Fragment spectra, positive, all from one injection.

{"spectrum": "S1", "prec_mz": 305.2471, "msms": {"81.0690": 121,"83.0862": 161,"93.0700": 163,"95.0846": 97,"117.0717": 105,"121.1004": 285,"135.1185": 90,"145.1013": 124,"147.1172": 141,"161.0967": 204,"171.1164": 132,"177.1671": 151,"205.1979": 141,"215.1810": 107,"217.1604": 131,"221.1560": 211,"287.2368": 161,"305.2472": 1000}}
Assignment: Composition C20H33O2+; not identified further. Elutes at 433 s.

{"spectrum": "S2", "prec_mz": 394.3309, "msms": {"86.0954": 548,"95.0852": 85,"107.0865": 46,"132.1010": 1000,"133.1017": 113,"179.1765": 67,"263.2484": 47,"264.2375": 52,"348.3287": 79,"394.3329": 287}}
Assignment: Likely the lipid FA 18:2 amide of leucine (C24H43NO3, [M+H]+). A better scan would help confirm this. Confidence 0.71. Elutes at 435 s.
Annotated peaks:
86.0954 = C5H12N+
95.0852 = C7H11+
132.1010 = C6H14NO2+
394.3329 = precursor

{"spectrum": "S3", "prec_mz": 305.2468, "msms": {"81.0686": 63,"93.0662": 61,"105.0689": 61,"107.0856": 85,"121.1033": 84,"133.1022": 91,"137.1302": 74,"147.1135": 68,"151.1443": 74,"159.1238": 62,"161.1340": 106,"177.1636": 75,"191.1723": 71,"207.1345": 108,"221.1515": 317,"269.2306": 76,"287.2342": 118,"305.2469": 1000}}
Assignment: Composition C20H33O2+; not identified further. A better scan would help confirm this. Elutes at 435 s.

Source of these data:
Source: Homo sapiens
Mass spectrometer: maXis impact HD
Run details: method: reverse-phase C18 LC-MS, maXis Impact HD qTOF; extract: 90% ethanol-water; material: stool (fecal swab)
Study: American Gut Phase 1 - Metabolomics
Repository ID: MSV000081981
